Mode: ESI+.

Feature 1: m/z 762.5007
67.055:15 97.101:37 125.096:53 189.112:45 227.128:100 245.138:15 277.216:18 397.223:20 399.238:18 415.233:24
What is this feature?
Likely formula C39H68O13 ([M+NH4]+, ion C39H72NO13+). Retention time: 5.0 min.
Peak assignments: 67.055 = C5H7+; 97.101 = C7H13+; 125.096 = C8H13O+; 189.112 = C9H17O4+; 227.128 = C12H19O4+; 245.138 = C12H21O5+; 277.216 = C18H29O2+; 397.223 = C21H33O7+; 399.238 = C21H35O7+; 415.233 = C21H35O8+

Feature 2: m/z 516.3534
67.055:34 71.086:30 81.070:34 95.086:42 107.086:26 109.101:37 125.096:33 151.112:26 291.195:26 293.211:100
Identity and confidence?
Fragments with one fitting formula: 109.101 C8H13+, 107.086 C8H11+, 95.086 C7H11+, 81.070 C6H9+, 71.086 C5H11+, 67.055 C5H7+. No formula scored well. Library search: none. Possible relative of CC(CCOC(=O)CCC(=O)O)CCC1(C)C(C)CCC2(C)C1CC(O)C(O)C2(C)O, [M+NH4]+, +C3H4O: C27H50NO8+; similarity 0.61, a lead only. Retention time: 5.2 min.

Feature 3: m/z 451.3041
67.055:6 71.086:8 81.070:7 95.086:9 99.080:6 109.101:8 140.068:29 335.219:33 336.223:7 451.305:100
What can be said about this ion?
Tentative composition C24H44NaO6+. This scan alone may not settle the call. Retention time: 5.1 min.
Peak assignments: 67.055 = C5H7+; 71.086 = C5H11+; 81.070 = C6H9+; 95.086 = C7H11+; 99.080 = C6H11O+; 109.101 = C8H13+; 335.219 = C18H32NaO4+; 451.305 = C24H44NaO6+ precursor

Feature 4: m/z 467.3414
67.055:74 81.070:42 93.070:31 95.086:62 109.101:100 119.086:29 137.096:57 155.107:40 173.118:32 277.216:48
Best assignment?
Fragments with one fitting formula: 119.086 C9H11+, 109.101 C8H13+, 95.086 C7H11+, 93.070 C7H9+, 81.070 C6H9+, 67.055 C5H7+. No formula scored well. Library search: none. Retention time: 5.0 min.

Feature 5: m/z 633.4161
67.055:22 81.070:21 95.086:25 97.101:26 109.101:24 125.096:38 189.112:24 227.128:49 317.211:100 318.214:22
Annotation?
Composition C40H57O6+; not identified further. This scan alone may not settle the call. Retention time: 5.1 min.
Peak assignments: 67.055 = C5H7+; 81.070 = C6H9+; 95.086 = C7H11+; 97.101 = C7H13+; 109.101 = C8H13+; 125.096 = C8H13O+; 189.112 = C9H17O4+; 227.128 = C12H19O4+; 317.211 = C20H29O3+

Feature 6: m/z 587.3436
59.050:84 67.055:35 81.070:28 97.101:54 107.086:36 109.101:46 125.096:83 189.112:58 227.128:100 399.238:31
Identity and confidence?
Tentative composition C30H51O11+. Retention time: 5.0 min.
Peak assignments: 59.050 = C3H7O+; 67.055 = C5H7+; 81.070 = C6H9+; 97.101 = C7H13+; 107.086 = C8H11+; 109.101 = C8H13+; 125.096 = C8H13O+; 189.112 = C9H17O4+; 227.128 = C12H19O4+; 399.238 = C21H35O7+

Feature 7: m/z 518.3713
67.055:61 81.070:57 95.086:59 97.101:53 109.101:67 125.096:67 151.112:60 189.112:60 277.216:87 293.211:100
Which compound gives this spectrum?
Fragments with one fitting formula: 109.101 C8H13+, 97.101 C7H13+, 95.086 C7H11+, 81.070 C6H9+, 67.055 C5H7+. No formula scored well. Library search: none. Retention time: 5.1 min.

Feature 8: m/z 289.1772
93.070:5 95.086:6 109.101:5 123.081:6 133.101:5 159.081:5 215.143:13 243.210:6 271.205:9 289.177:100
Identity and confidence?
Fragments with one fitting formula: 133.101 C10H13+, 109.101 C8H13+, 95.086 C7H11+, 93.070 C7H9+. No formula scored well. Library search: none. Retention time: 5.1 min.

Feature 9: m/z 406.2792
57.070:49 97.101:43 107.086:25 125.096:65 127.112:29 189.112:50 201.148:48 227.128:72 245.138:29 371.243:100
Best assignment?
Tentative composition C20H40NO7+. Retention time: 5.1 min.
Peak assignments: 57.070 = C4H9+; 97.101 = C7H13+; 107.086 = C8H11+; 125.096 = C8H13O+; 127.112 = C8H15O+; 189.112 = C9H17O4+; 201.148 = C11H21O3+; 245.138 = C12H21O5+; 371.243 = C20H35O6+

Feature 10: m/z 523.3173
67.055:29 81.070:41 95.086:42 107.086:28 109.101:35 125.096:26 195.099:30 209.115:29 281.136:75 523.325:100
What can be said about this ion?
Fragments with one fitting formula: 109.101 C8H13+, 107.086 C8H11+, 95.086 C7H11+, 81.070 C6H9+, 67.055 C5H7+. No formula scored well. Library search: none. Retention time: 5.1 min.

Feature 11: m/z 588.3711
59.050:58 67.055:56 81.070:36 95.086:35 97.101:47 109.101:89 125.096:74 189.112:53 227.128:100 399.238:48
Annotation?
Tentative composition C30H54NO10+. Retention time: 5.2 min.
Peak assignments: 59.050 = C3H7O+; 67.055 = C5H7+; 81.070 = C6H9+; 95.086 = C7H11+; 97.101 = C7H13+; 109.101 = C8H13+; 125.096 = C8H13O+; 189.112 = C9H17O4+; 227.128 = C12H19O4+; 399.238 = C21H35O7+

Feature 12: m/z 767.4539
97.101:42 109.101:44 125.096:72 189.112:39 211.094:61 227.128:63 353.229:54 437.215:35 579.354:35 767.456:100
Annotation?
Tentative composition C39H68NaO13+. Another ion of the same compound would help confirm this. Retention time: 5.0 min.
Peak assignments: 97.101 = C7H13+; 109.101 = C8H13+; 125.096 = C8H13O+; 189.112 = C9H17O4+; 211.094 = C9H16NaO4+; 227.128 = C12H19O4+; 353.229 = C18H34NaO5+; 767.456 = C39H68NaO13+ precursor

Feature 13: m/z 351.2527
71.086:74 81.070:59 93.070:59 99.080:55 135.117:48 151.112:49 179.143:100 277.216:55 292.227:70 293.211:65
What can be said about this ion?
Tentative composition C21H35O4+. Retention time: 5.1 min.
Peak assignments: 71.086 = C5H11+; 81.070 = C6H9+; 93.070 = C7H9+; 99.080 = C6H11O+; 135.117 = C10H15+; 151.112 = C10H15O+; 179.143 = C12H19O+; 277.216 = C18H29O2+; 293.211 = C18H29O3+

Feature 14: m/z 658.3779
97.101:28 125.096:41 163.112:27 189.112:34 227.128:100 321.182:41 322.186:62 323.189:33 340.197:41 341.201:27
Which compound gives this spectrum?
Fragments with one fitting formula: 97.101 C7H13+. No formula scored well. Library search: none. Retention time: 5.0 min.

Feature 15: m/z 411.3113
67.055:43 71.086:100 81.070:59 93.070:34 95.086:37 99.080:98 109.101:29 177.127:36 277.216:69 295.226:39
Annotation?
Tentative formulas, best first: C24H43O5+ 0.67. If right, neutral C24H42O5, [M+H]+. Under C24H43O5+: main product ions: 295.226 C18H31O3+, 277.216 C18H29O2+, 177.127 C12H17O+, 109.101 C8H13+, 99.080 C6H11O+, 95.086 C7H11+, 93.070 C7H9+, 81.070 C6H9+, 71.086 C5H11+, 67.055 C5H7+. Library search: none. Retention time: 5.1 min.

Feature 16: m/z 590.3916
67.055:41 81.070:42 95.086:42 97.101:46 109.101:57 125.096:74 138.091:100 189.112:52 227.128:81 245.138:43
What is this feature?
Fragments with one fitting formula: 109.101 C8H13+, 97.101 C7H13+, 95.086 C7H11+, 81.070 C6H9+, 67.055 C5H7+. Tentative formulas, best first: C30H56NO10+ 0.22. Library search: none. Retention time: 5.0 min.

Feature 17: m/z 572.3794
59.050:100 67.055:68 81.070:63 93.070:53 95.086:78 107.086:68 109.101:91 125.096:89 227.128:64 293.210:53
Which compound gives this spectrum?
Fragments with one fitting formula: 109.101 C8H13+, 107.086 C8H11+, 95.086 C7H11+, 93.070 C7H9+, 81.070 C6H9+, 67.055 C5H7+, 59.050 C3H7O+. Tentative formulas, best first: C30H54NO9+ 0.42. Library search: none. Retention time: 5.1 min.

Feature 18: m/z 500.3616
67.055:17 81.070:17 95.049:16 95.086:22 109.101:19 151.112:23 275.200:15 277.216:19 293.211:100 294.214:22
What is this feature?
Tentative composition C27H50NO7+. Retention time: 5.2 min.
Peak assignments: 67.055 = C5H7+; 81.070 = C6H9+; 95.049 = C6H7O+; 95.086 = C7H11+; 109.101 = C8H13+; 151.112 = C10H15O+; 277.216 = C18H29O2+; 293.211 = C18H29O3+

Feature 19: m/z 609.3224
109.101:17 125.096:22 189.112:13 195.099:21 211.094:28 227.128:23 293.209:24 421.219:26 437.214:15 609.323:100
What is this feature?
Tentative composition C30H50NaO11+. Retention time: 5.0 min.
Peak assignments: 109.101 = C8H13+; 125.096 = C8H13O+; 189.112 = C9H17O4+; 195.099 = C9H16NaO3+; 211.094 = C9H16NaO4+; 227.128 = C12H19O4+; 293.209 = C16H30NaO3+; 609.323 = C30H50NaO11+ precursor

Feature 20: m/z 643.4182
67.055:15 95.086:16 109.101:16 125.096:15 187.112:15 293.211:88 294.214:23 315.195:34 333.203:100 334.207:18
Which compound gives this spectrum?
Tentative composition C36H60NaO8+. This scan alone may not settle the call. Retention time: 5.1 min.
Peak assignments: 67.055 = C5H7+; 95.086 = C7H11+; 109.101 = C8H13+; 125.096 = C8H13O+; 187.112 = C13H15O+; 333.203 = C18H30NaO4+

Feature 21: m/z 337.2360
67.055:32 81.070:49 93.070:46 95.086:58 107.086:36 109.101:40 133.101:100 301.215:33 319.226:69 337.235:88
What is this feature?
Tentative composition C18H34NaO4+. This scan alone may not settle the call. Retention time: 5.1 min.
Peak assignments: 67.055 = C5H7+; 81.070 = C6H9+; 93.070 = C7H9+; 95.086 = C7H11+; 107.086 = C8H11+; 109.101 = C8H13+; 133.101 = C10H13+; 319.226 = C18H32NaO3+; 337.235 = C18H34NaO4+ precursor

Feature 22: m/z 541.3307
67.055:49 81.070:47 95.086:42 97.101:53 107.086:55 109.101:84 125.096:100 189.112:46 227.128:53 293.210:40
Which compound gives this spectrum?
Fragments with one fitting formula: 109.101 C8H13+, 107.086 C8H11+, 97.101 C7H13+, 95.086 C7H11+, 81.070 C6H9+, 67.055 C5H7+. Tentative formulas, best first: C36H45O4+ 0.24. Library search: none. Retention time: 5.0 min.

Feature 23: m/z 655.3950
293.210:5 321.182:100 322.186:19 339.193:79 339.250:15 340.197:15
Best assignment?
Tentative composition C40H56NaO6+. Retention time: 5.1 min.
Peak assignments: 321.182 = C20H26NaO2+; 339.250 = C18H36NaO4+

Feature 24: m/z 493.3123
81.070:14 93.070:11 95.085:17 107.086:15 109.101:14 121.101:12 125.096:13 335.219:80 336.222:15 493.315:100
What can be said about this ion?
Fragments with one fitting formula: 121.101 C9H13+, 109.101 C8H13+, 107.086 C8H11+, 95.085 C7H11+, 93.070 C7H9+, 81.070 C6H9+. Tentative formulas, best first: C23H45N2O9+ 0.14; C26H46NaO7+ 0.09; C24H49N2O4S2+ 0.09. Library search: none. Retention time: 5.1 min.

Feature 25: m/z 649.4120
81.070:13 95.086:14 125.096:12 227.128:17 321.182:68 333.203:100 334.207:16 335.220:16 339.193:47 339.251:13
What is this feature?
Fragments with one fitting formula: 95.086 C7H11+, 81.070 C6H9+. No formula scored well. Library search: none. Retention time: 5.1 min.

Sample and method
Species: Mus musculus
Mass spectrometer: Q Exactive
Preparation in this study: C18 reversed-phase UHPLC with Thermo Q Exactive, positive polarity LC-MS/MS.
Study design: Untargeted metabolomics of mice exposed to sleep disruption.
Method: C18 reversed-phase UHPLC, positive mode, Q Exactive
Treatment: sleep disruption (group not specified)
Strain: C57BL/6N
Dataset: ONR MouseStudy
